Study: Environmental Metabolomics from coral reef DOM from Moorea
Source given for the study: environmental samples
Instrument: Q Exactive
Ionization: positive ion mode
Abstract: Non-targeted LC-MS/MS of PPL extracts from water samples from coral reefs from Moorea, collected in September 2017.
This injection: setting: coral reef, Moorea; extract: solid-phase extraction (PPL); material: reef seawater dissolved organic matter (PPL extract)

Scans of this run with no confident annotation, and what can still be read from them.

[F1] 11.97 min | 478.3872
  81.0701 71 = C6H9+
  93.0699 98 = C7H9+
  95.0855 23 = C7H11+
  107.0857 18
  109.1013 17
  123.1176 18
  133.1013 103 = C10H13+
  151.1122 58 = C10H15O+
  168.1378 20
  169.1225 18
  182.1544 235 = C11H20NO+
  196.1699 262 = C12H22NO+
  214.1805 512 = C12H24NO2+
  215.1842 18
  311.2936 122 = C20H39O2+
  446.3515 18
  460.4000 36
  478.3853 1000 = precursor
-> Tentative composition C27H53NNaO4+. This ion alone may not settle the call. Estimated probability 0.89.

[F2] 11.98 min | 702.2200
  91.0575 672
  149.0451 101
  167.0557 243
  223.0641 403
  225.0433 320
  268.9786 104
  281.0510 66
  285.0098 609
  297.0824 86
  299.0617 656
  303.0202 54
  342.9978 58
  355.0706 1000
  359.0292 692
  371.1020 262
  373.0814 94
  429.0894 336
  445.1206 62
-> Reads as siloxane background ion. Estimated probability 0.95.

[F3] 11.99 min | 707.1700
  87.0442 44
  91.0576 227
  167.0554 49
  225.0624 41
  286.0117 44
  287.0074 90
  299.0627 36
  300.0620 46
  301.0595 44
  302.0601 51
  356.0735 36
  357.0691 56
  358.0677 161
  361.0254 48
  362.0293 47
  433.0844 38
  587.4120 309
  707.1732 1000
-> Fragments with one fitting formula: 87.0442 C4H7O2+.

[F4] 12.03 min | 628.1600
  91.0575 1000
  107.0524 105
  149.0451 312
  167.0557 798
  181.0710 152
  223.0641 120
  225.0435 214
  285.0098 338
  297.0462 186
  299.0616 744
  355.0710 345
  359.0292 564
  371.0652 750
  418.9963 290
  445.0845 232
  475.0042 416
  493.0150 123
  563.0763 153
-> Reads as siloxane background ion. Estimated probability 0.95.

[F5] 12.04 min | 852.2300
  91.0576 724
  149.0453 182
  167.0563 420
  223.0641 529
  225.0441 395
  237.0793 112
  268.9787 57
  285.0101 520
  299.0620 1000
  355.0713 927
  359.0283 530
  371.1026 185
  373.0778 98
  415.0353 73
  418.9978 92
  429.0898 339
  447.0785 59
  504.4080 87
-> Reads as siloxane background ion. Estimated probability 0.95.

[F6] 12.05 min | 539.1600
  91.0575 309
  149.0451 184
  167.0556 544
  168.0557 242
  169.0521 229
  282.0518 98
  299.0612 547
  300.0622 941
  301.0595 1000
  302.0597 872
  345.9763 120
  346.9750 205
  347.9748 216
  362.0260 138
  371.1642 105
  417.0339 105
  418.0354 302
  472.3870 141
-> Fragments with one fitting formula: 168.0557 C10H6N3+.

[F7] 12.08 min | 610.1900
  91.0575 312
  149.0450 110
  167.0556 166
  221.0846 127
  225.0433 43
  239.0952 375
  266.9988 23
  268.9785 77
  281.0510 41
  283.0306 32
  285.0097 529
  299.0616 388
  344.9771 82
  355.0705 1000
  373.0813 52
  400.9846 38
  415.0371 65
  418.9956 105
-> Reads as siloxane background ion. Estimated probability 0.95.

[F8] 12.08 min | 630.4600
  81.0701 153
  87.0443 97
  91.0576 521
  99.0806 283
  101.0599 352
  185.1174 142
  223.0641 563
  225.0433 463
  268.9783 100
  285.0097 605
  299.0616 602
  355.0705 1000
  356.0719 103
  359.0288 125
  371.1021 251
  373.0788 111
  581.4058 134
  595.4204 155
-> Reads as siloxane background ion. Estimated probability 0.95.

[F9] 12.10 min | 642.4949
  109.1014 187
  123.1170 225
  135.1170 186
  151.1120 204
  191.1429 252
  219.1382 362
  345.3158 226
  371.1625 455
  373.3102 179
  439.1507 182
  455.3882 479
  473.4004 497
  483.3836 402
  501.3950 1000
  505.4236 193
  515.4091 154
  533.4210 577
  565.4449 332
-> Likely formula C36H64O8 ([M+NH4]+, ion C36H68NO8+).

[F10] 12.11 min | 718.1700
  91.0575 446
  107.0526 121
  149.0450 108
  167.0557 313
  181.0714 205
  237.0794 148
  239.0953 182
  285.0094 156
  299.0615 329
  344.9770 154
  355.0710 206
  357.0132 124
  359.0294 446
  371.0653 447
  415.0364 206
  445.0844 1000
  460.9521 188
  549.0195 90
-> Reads as siloxane background ion. Estimated probability 0.95.

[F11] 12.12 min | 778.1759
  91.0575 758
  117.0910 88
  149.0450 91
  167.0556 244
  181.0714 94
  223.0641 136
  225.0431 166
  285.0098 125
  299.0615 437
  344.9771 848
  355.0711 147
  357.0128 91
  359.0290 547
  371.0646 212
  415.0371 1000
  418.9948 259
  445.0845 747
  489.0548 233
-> Reads as siloxane background ion. Estimated probability 0.95.

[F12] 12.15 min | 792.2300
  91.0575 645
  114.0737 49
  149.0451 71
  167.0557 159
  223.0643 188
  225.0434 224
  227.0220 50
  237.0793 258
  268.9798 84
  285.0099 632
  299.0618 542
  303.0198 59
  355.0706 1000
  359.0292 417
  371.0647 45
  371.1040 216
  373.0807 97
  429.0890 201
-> Reads as siloxane background ion. Estimated probability 0.95.

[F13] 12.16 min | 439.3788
  81.0703 133 = C6H9+
  83.0858 587 = C6H11+
  95.0860 124 = C7H11+
  97.1016 95 = C7H13+
  109.1012 154 = C8H13+
  123.1171 388 = C9H15+
  137.1328 257 = C10H17+
  168.1390 241
  169.1420 144
  200.1647 246
  201.1683 205
  253.2524 162 = C17H33O+
  281.2485 119 = C18H33O2+
  333.3522 160 = C24H45+
  361.3474 226 = C25H45O+ (C2H6O3 lost)
  371.1638 1000
  379.3587 127 = C25H47O2+ (C2H4O2 lost)
  389.3439 71
-> Tentative composition C27H51O4+. Estimated probability 0.67.

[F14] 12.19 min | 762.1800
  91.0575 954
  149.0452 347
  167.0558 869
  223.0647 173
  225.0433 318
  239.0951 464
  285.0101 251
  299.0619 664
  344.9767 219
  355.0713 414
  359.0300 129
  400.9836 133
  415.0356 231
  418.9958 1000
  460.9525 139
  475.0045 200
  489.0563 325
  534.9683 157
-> Reads as siloxane background ion. Estimated probability 0.95.

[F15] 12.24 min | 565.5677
  281.2952 266 = C18H37N2+
  282.2792 985 = C18H36NO+
  299.3055 208 = C18H39N2O+
  309.3265 296 = C20H41N2+
  310.3104 1000 = C20H40NO+
  327.3372 201 = C20H43N2O+
  565.5623 123 = precursor
-> [M+H]+ of C36H72N2O2; probably N-[2-(hexadecanoylamino)ethyl]octadecanamide, CCCCCCCCCCCCCCCCCC(=O)NCCNC(=O)CCCCCCCCCCCCCCC or a near isomer. Class: Fatty Acyls. Estimated probability 0.73.
Candidates for C36H72N2O2 [M+H]+, with the chance of each: N-[2-(hexadecanoylamino)ethyl]octadecanamide, CCCCCCCCCCCCCCCCCC(=O)NCCNC(=O)CCCCCCCCCCCCCCC, p=0.73; none of these, p=0.27

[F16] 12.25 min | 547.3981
  81.0702 15
  83.0492 46 = C5H7O+
  95.0857 37 = C7H11+
  107.0468 40 = C5H8NaO+
  123.0417 14
  123.0808 19 = C8H11O+
  140.0444 13
  192.1123 379
  207.1000 19 = C10H16NaO3+
  289.2172 13
  291.1574 39 = C15H24NaO4+
  293.1730 76 = C15H26NaO4+
  447.3474 20 = C28H47O4+
  489.3935 14
  501.4277 14
  511.4196 16
  529.4264 19
  547.3975 1000 = precursor
-> Likely formula C31H56O6 ([M+Na]+, ion C31H56NaO6+). Class: Fatty Acyls. This ion alone may not settle the call. Estimated probability 0.85.

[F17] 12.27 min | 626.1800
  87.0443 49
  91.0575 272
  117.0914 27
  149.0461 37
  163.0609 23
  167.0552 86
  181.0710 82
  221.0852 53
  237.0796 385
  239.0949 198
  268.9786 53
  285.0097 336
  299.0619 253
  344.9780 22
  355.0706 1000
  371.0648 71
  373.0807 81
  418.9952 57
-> Reads as siloxane background ion. Estimated probability 0.95.

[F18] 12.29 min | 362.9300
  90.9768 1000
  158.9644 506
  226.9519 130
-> Likely salt cluster ion: C2H9O10SNa6+. Estimated probability 0.97.

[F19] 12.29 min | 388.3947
  91.0544 356 = C7H7+
  183.1387 25
  184.8898 24
  261.1851 20
  279.1968 13
  289.1809 9
  296.3312 211 = C20H42N+ (C7H8 lost)
  311.2223 21
  339.2169 10
  370.3487 8
  388.3947 1000 = precursor
-> [M]+ of C27H50N; probably N-Benzyldimethylstearyl ammonium, CCCCCCCCCCCCCCCCCC[N+](C)(C)Cc1ccccc1 or a near isomer. Class: Benzene and substituted derivatives. Estimated probability 0.71.
Candidates for C27H50N [M]+, with the chance of each: N-Benzyldimethylstearyl ammonium, CCCCCCCCCCCCCCCCCC[N+](C)(C)Cc1ccccc1, p=0.71; none of these, p=0.29

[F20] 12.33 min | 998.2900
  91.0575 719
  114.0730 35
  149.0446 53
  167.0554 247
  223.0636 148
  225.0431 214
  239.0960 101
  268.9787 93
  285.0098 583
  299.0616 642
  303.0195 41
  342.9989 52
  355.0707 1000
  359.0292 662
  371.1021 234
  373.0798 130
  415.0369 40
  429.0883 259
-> Reads as siloxane background ion. Estimated probability 0.95.

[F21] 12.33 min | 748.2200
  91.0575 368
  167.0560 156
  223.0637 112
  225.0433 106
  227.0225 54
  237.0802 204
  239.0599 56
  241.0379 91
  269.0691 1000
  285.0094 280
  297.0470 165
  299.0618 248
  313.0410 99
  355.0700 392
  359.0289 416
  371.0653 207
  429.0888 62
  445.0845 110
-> Reads as siloxane background ion. Estimated probability 0.95.

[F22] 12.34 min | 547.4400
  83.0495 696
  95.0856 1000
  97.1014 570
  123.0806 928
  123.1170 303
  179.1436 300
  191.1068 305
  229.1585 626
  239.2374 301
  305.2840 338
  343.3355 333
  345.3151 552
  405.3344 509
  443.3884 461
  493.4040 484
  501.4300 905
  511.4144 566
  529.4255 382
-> Fragments with one fitting formula: 123.1170 C9H15+, 123.0806 C8H11O+, 97.1014 C7H13+, 95.0856 C7H11+, 83.0495 C5H7O+.

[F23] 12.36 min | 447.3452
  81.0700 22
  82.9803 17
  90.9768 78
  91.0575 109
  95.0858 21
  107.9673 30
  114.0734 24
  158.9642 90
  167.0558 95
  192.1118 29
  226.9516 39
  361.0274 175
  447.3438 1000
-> Composition C26H48NaO4+; not identified further. This ion alone may not settle the call.

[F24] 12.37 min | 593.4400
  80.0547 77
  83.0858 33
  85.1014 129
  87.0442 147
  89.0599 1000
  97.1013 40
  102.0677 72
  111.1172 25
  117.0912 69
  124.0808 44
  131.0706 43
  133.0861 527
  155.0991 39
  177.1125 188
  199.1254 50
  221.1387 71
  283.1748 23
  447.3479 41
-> Fragments with one fitting formula: 133.0861 C6H13O3+, 117.0912 C6H13O2+, 89.0599 C4H9O2+, 87.0442 C4H7O2+, 85.1014 C6H13+. Tentative formulas, best first: C35H61O7+ (score 0.28, explains 82%).

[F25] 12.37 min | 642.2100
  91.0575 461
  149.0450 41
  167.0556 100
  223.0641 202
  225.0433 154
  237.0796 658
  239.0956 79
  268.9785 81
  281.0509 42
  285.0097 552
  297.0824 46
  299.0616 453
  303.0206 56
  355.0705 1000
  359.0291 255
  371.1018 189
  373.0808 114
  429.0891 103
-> Reads as siloxane background ion. Estimated probability 0.95.
